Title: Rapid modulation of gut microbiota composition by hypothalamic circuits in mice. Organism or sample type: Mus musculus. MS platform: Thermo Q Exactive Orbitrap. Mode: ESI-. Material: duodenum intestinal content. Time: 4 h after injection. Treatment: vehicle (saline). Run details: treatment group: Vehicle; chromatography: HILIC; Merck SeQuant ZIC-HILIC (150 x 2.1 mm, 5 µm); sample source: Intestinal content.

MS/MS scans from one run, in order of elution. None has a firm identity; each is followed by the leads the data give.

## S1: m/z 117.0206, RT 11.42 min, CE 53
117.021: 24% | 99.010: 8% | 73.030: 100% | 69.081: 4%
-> Ion formula C5HN4-; adduct and structure open. This ion alone may not settle the call.

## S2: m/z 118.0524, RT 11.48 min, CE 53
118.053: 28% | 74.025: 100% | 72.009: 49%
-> Fragments with one fitting formula: 74.025 C2H4NO2-, 72.009 C2H2NO2-. Commonly read as 74.025 (glycinate), though other structures fit.

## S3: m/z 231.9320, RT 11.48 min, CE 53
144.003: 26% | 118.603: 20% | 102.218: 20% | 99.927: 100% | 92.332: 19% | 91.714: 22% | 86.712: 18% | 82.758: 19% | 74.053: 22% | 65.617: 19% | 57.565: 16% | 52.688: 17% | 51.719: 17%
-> Reads as inorganic or metal-containing ion. A better scan would help confirm this. Estimated probability 0.78.

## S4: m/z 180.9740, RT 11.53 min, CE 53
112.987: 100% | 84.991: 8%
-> Reads as inorganic or metal-containing ion. A better scan would help confirm this. Estimated probability 0.78.

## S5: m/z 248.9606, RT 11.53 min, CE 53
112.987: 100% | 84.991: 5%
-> Reads as inorganic or metal-containing ion. Estimated probability 0.80.

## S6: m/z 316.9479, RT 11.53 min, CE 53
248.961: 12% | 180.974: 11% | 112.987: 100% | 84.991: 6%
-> Probably not a sample metabolite as such: salt cluster ion, C5HO6F6Na2-. Estimated probability 0.95.

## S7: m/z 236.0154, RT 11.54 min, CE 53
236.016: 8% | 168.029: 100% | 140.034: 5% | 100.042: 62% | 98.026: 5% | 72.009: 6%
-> Probably not a sample metabolite as such: salt cluster ion, C6H8NO6Na2-. Estimated probability 0.97.

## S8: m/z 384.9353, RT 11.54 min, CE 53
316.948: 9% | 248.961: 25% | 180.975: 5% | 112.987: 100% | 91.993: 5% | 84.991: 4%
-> Probably not a sample metabolite as such: salt cluster ion, C6O6F9Na2-. Estimated probability 0.96.

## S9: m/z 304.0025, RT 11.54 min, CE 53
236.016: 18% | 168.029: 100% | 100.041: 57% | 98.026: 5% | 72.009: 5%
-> Probably not a sample metabolite as such: salt cluster ion, C7H9NO8Na3-. Estimated probability 0.97.

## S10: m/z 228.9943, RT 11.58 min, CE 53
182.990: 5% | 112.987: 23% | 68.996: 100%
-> Best ion formula, uncertain: C4H3F6O4-. Estimated probability 0.84.
Fragment ions: 182.990 C3HF6O2- (loss of CH2O2); 68.996 CF3-

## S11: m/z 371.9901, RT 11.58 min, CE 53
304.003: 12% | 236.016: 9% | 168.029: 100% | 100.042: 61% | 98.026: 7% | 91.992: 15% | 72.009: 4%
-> Probably not a sample metabolite as such: salt cluster ion, C8H10NO10Na4-. Estimated probability 0.96.

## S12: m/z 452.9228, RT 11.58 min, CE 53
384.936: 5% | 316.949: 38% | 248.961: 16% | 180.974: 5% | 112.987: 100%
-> Reads as inorganic or metal-containing ion. Estimated probability 0.80.

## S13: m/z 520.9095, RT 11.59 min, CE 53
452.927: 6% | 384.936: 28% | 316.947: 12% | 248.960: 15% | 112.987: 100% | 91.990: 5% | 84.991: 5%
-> Reads as inorganic or metal-containing ion. Estimated probability 0.80.

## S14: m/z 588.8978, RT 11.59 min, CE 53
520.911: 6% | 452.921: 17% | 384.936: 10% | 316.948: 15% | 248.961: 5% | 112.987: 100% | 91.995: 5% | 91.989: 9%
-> Reads as inorganic or metal-containing ion. Estimated probability 0.80.

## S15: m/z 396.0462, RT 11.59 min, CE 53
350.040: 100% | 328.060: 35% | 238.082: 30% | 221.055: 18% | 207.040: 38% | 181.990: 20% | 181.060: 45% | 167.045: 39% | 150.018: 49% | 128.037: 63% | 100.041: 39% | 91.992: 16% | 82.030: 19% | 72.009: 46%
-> Probably not a sample metabolite as such: magnesium adduct ion, MgC14H15N3O7Cl-. Estimated probability 0.53.

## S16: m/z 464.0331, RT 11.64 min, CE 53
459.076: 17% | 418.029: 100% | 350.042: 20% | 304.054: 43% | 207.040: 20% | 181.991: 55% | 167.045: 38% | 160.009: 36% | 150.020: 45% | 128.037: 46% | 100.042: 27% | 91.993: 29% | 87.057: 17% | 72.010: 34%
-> Neutral losses: CH2O2 to 418.029. Fragments with one fitting formula: 87.057 C3H7N2O-, 72.010 C2H2NO2-.

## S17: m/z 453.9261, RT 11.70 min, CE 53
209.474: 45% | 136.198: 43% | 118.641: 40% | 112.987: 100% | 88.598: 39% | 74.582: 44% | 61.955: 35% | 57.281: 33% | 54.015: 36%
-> Reads as inorganic or metal-containing ion. A better scan would help confirm this. Estimated probability 0.78.

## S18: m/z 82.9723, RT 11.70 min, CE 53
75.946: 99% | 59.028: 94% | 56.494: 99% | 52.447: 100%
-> Reads as inorganic or metal-containing ion. A better scan would help confirm this. Estimated probability 0.78.

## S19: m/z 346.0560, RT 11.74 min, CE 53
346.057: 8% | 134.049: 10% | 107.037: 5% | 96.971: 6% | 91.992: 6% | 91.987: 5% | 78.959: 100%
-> Likely adenosine 5'-monophosphate, Nc1ncnc2c1ncn2C1OC(COP(=O)(O)O)C(O)C1O (C10H14N5O7P, [M-H]-). Class: Purine nucleotides. Estimated probability 0.84.
Chance of each structure for C10H14N5O7P [M-H]-: adenosine 5'-monophosphate, Nc1ncnc2c1ncn2C1OC(COP(=O)(O)O)C(O)C1O 0.84; none of these 0.16
Fragment ions: 346.057 C10H13N5O7P- (precursor); 78.959 O3P- metaphosphate

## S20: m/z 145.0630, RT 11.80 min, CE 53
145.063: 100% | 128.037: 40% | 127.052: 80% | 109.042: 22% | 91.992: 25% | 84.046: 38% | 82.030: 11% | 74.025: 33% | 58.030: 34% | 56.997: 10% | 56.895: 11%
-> C5H9N2O3-; most likely C5H10N2O3 as [M-H]-. No structure assigned.

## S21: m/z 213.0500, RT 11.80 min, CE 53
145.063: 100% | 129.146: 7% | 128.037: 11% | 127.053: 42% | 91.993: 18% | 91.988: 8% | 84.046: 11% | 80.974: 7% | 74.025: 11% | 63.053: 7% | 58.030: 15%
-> Best ion formula, uncertain: C6H10N2NaO5-. This ion alone may not settle the call. Some main peaks are unassigned, so the spectrum may be mixed.

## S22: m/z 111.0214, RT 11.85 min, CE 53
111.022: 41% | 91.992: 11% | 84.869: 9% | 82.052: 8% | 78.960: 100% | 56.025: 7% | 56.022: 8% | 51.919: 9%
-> Reads as inorganic or metal-containing ion. A better scan would help confirm this. Estimated probability 0.78.

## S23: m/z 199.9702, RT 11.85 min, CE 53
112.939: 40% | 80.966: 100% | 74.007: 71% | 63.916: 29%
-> C3H6NO5S2-; most likely C3H7NO5S2 as [M-H]-. No structure assigned. Estimated probability 0.83.
Chance of each structure for C3H7NO5S2 [M-H]-: Cysteine-S-sulfate, NC(CSS(=O)(=O)O)C(=O)O 0.36; none of these 0.64
Fragment ions: 80.966 HO3S-; 74.007 C2H4NS-

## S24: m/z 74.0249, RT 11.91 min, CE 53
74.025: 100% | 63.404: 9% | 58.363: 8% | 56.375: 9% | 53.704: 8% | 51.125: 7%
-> Best ion formula, uncertain: C2H4NO2-. Possibly formed in the source.

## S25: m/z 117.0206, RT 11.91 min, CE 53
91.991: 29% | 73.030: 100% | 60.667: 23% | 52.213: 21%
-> Best ion formula, uncertain: C5HN4-. This ion alone may not settle the call.

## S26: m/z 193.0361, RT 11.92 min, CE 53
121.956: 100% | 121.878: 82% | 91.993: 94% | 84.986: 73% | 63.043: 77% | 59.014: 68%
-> Best ion formula, uncertain: C6H9O7-. A better scan would help confirm this. Some main peaks are unassigned, so the spectrum may be mixed.

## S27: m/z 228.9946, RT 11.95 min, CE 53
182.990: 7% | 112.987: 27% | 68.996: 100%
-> Best ion formula, uncertain: C4H3F6O4-. Estimated probability 0.84.
Fragment ions: 182.990 C3HF6O2- (loss of CH2O2); 68.996 CF3-

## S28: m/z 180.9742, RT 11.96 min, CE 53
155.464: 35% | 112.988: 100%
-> Reads as inorganic or metal-containing ion. A better scan would help confirm this. Estimated probability 0.78.

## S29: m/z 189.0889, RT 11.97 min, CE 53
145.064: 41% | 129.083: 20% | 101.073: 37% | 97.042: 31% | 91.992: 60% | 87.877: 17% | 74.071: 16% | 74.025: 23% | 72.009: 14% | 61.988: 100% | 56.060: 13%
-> Fragments with one fitting formula: 74.025 C2H4NO2-, 72.009 C2H2NO2-. Commonly read as 74.025 (glycinate), though other structures fit.
